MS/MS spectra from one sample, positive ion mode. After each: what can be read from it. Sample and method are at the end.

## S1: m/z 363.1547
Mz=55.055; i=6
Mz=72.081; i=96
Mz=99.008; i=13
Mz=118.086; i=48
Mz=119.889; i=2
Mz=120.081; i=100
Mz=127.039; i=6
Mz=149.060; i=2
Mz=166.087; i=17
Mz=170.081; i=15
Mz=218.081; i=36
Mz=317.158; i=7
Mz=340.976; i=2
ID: Ion formula probably C18H23N2O6+. This scan alone may not settle the call. Retention 3.0 min.

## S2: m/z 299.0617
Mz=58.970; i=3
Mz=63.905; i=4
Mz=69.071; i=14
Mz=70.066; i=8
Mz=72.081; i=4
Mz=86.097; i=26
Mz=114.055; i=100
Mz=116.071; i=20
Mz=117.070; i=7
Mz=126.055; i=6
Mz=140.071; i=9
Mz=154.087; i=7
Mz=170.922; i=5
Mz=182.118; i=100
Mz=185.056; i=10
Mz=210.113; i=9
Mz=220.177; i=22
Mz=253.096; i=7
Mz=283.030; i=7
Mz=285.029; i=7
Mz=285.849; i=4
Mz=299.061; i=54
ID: Ion formula probably C12H16N2O3PS+. This scan alone may not settle the call. Retention 3.0 min.

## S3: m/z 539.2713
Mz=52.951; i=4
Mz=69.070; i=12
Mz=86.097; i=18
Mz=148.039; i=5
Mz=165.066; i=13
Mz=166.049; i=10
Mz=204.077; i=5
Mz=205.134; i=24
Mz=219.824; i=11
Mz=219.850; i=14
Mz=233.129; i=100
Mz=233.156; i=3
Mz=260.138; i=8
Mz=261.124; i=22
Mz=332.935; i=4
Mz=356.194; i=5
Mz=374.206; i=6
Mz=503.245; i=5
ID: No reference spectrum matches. No confident formula. Fragments with one fitting formula: 148.039 C8H6NO2+, 69.070 C5H9+. Retention 3.1 min.

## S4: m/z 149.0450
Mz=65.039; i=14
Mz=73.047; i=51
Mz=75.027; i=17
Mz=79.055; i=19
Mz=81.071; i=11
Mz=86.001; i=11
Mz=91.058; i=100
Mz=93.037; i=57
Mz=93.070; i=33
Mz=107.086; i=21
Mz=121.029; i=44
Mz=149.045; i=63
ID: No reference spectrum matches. No confident formula. Retention 3.1 min.

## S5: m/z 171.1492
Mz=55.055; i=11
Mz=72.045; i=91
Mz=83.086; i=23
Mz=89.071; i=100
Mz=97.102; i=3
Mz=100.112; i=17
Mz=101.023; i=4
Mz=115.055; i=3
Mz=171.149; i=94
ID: C9H19N2O+; most likely C9H18N2O as [M+H]+. No structure assigned. Retention 3.1 min.
Ranked candidates for C9H18N2O [M+H]+: 3-Cyclohexyl-1,1-dimethylurea, CN(C)C(=O)NC1CCCCC1 28%; other 72%

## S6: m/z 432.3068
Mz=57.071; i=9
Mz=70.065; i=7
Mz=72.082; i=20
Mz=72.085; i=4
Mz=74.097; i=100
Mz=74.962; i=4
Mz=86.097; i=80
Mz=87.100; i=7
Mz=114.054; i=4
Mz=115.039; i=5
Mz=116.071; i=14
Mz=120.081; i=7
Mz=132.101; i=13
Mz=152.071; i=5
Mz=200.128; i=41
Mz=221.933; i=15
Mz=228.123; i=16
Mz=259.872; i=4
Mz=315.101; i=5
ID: C21H42N3O6+; most likely C21H38N2O6 as [M+NH4]+. No structure assigned. Likely class: Carboxylic acids and derivatives. Retention 3.1 min.

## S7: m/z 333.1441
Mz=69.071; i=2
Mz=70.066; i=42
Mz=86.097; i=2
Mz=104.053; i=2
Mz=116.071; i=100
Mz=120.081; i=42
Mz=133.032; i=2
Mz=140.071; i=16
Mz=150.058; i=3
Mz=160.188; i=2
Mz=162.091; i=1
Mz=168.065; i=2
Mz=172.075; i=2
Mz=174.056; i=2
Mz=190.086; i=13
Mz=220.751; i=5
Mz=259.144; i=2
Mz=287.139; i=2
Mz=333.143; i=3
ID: [M+H]+ of C17H20N2O5; probably CC(=O)C(=O)NC(Cc1ccccc1)C(=O)N1CCCC1C(=O)O or a near isomer. Retention 3.1 min.
Ranked candidates for C17H20N2O5 [M+H]+: CC(=O)C(=O)NC(Cc1ccccc1)C(=O)N1CCCC1C(=O)O 72%; other 28%

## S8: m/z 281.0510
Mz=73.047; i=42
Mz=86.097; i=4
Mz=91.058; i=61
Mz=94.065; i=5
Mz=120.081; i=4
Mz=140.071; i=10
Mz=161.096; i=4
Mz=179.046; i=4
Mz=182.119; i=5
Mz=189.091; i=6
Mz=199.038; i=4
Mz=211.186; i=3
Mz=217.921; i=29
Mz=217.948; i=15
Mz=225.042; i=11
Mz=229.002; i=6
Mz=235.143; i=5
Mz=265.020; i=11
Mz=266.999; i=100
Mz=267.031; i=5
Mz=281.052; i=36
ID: Likely siloxane background ion. Retention 3.1 min.

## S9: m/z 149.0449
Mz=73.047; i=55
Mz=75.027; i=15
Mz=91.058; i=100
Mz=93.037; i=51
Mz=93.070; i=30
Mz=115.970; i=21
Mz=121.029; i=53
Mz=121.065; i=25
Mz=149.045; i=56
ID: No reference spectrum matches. No confident formula. Retention 3.2 min.

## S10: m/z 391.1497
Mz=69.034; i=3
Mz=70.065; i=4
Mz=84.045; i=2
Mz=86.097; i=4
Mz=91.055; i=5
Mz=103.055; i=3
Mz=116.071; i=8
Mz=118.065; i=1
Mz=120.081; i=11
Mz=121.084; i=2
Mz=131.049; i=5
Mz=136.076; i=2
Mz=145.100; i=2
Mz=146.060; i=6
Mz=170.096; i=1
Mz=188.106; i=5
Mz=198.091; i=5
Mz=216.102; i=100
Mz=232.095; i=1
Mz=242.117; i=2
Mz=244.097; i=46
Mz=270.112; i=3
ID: Ion formula probably C19H23N2O7+. Retention 3.2 min.

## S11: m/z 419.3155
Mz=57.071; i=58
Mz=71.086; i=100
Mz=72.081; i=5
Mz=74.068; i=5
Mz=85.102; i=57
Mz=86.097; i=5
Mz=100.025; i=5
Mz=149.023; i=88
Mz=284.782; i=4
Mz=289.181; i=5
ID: C26H43O4+; most likely C26H42O4 as [M+H]+. No structure assigned. Retention 3.2 min.
Ranked candidates for C26H42O4 [M+H]+: Diisononyl phthalate, CC(C)CCCCCCOC(=O)c1ccccc1C(=O)OCCCCCCC(C)C 30%; Bis(3,5,5-trimethylhexyl) phthalate, CC(CCOC(=O)c1ccccc1C(=O)OCCC(C)CC(C)(C)C)CC(C)(C)C 5%; bis(2,4-dimethylheptyl) benzene-1,2-dicarboxylate, CCCC(C)CC(C)COC(=O)c1ccccc1C(=O)OCC(C)CC(C)CCC 3%; other 62%

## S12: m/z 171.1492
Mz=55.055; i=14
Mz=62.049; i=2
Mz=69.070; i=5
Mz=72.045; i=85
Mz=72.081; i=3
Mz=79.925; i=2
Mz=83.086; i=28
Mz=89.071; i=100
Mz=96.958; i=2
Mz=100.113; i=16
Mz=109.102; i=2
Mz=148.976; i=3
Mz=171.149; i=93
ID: C9H19N2O+; most likely C9H18N2O as [M+H]+. No structure assigned. Retention 3.2 min.
Ranked candidates for C9H18N2O [M+H]+: 3-Cyclohexyl-1,1-dimethylurea, CN(C)C(=O)NC1CCCCC1 28%; other 72%

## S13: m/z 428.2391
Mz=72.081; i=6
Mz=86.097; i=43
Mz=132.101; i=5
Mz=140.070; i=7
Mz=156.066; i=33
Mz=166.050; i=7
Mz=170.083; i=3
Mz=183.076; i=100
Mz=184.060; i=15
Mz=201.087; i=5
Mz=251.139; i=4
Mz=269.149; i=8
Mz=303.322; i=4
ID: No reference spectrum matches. No confident formula. Fragments with one fitting formula: 156.066 C7H10NO3+, 86.097 C5H12N+, 72.081 C4H10N+. Often a marker: 86.097 (leucine or isoleucine immonium); isomers are possible. Retention 3.2 min.

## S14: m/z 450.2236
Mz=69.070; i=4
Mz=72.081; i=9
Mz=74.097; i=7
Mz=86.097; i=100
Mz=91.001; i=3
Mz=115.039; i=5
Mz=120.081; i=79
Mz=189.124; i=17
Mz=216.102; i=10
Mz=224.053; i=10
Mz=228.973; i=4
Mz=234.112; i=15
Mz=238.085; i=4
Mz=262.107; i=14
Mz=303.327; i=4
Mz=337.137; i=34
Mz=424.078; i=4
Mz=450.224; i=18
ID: C22H32N3O7+; most likely C22H31N3O7 as [M+H]+. No structure assigned. This scan alone may not settle the call. Retention 3.2 min.

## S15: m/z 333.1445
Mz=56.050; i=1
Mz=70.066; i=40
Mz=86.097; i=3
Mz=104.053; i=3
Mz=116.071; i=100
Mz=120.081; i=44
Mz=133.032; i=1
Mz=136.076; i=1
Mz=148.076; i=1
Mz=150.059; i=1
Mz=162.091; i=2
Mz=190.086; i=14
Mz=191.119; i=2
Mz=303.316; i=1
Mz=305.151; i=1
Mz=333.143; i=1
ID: [M+H]+ of C17H20N2O5; probably CC(=O)C(=O)NC(Cc1ccccc1)C(=O)N1CCCC1C(=O)O or a near isomer. Likely class: Carboxylic acids and derivatives. Retention 3.2 min.
Ranked candidates for C17H20N2O5 [M+H]+: CC(=O)C(=O)NC(Cc1ccccc1)C(=O)N1CCCC1C(=O)O 73%; other 27%

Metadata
Organisms in the study include: Botrytis cinerea, Bacillus subtilis
Instrument: Q Exactive HF
Method: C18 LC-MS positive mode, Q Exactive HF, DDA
Data set: Botrytis-Bacillus - Interaction
